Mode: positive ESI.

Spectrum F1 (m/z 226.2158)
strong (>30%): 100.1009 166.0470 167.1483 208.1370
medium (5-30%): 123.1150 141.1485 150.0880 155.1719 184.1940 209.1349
Ion formula probably C14H28NO+. A better scan would help confirm this. Some main peaks are unassigned, so the spectrum may be mixed. Observed at 80.0 min.

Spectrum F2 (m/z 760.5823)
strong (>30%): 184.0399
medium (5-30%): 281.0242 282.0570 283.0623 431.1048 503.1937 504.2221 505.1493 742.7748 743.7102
The ion is C42H83NO8P+. Observed at 80.0 min.

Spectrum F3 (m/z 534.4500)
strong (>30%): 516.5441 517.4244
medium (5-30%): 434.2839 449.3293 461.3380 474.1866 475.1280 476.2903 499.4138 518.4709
Ion formula probably C33H60NO4+. Observed at 80.1 min.

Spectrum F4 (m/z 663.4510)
strong (>30%): 495.2640 [C30H40O4P+ (loss of C12H24)] 551.3269 [C34H48O4P+ (loss of C8H16)] 607.3888 [C38H56O4P+ (loss of C4H8)]
medium (5-30%): 663.4522 [C42H64O4P+ precursor]
weak (<5%): 439.2031
[M+H]+ of C42H63O4P; probably Tris(2,4-di-tert-butylphenyl)phosphate, CC(C)(C)c1ccc(OP(=O)(Oc2ccc(C(C)(C)C)cc2C(C)(C)C)Oc2ccc(C(C)(C)C)cc2C(C)(C)C)c(C(C)(C)C)c1 or a near isomer. Likely class: Organic phosphoric acids and derivatives. Confidence 0.75. Observed at 80.1 min.
Chance of each structure for C42H63O4P [M+H]+: Tris(2,4-di-tert-butylphenyl)phosphate, CC(C)(C)c1ccc(OP(=O)(Oc2ccc(C(C)(C)C)cc2C(C)(C)C)Oc2ccc(C(C)(C)C)cc2C(C)(C)C)c(C(C)(C)C)c1 (49%); tris(3,5-ditert-butylphenyl) phosphate, CC(C)(C)c1cc(OP(=O)(Oc2cc(C(C)(C)C)cc(C(C)(C)C)c2)Oc2cc(C(C)(C)C)cc(C(C)(C)C)c2)cc(C(C)(C)C)c1 (4%); none of these (47%)

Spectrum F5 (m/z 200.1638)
strong (>30%): 116.1067 [C6H14NO+ (loss of C5H8O)] 158.1171 [C8H16NO2+ (loss of C3H6)] 200.1640 [C11H22NO2+ precursor]
medium (5-30%): 98.0962 [C6H12N+ (loss of C5H10O2)] 139.1226 140.1065 [C8H14NO+ (loss of C3H8O)] 140.1259
weak (<5%): 97.0758 99.0801 158.1517
Ion C11H22NO2+, likely [M+H]+ of C11H21NO2; structure open. Confidence 0.74. Observed at 80.2 min.

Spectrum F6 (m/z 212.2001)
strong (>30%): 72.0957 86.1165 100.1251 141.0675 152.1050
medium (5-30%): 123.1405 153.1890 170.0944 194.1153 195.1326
Ion formula probably C13H26NO+. A better scan would help confirm this. Some main peaks are unassigned, so the spectrum may be mixed. Observed at 80.2 min.

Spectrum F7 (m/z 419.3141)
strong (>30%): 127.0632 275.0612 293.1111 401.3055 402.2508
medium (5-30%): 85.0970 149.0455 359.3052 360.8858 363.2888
Ion formula probably C26H43O4+. Some main peaks are unassigned, so the spectrum may be mixed. Observed at 80.3 min.

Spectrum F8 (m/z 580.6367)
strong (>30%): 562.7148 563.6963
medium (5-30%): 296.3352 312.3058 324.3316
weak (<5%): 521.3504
Reads as inorganic or metal-containing ion. A better scan would help confirm this. Confidence 0.78. Observed at 80.4 min.

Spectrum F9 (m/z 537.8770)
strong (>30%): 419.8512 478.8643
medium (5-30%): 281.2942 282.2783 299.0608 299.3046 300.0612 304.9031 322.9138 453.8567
Reads as inorganic or metal-containing ion. Confidence 0.80. Observed at 80.4 min.

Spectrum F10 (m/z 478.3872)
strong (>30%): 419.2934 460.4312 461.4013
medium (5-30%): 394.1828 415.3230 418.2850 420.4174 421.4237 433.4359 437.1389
Ion formula probably C29H52NO4+. Some main peaks are unassigned, so the spectrum may be mixed. Observed at 80.5 min.

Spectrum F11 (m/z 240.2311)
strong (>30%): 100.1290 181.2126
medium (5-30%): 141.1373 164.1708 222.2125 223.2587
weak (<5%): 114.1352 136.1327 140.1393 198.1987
Ion formula probably C15H30NO+. A better scan would help confirm this. Some main peaks are unassigned, so the spectrum may be mixed. Observed at 80.5 min.

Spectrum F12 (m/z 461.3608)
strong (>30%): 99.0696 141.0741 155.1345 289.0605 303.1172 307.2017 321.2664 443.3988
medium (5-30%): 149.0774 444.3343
The ion is C29H49O4+. A better scan would help confirm this. Some main peaks are unassigned, so the spectrum may be mixed. Observed at 80.7 min.

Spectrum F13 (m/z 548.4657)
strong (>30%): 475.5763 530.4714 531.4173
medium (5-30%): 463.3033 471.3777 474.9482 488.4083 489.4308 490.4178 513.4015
Ion formula probably C34H62NO4+. A better scan would help confirm this. Some main peaks are unassigned, so the spectrum may be mixed. Observed at 80.7 min.

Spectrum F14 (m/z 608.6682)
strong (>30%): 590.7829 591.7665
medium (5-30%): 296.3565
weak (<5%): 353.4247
Reads as inorganic or metal-containing ion. A better scan would help confirm this. Confidence 0.78. Observed at 80.8 min.

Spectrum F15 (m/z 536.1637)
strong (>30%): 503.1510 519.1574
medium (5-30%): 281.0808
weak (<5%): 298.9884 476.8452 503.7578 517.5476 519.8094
Reads as siloxane background ion. A better scan would help confirm this. Confidence 0.93. Observed at 80.8 min.

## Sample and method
Sample origin: Homo sapiens
Instrument: LTQ Orbitrap Velos
Preparation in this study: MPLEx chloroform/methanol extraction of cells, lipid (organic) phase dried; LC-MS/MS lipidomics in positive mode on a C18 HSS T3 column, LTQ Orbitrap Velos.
Run details: time: 0 h; method: lipidomics LC-MS/MS, HSST3 column, positive mode; treatment: icMERS-CoV infection; material: primary lung fibroblasts
Project: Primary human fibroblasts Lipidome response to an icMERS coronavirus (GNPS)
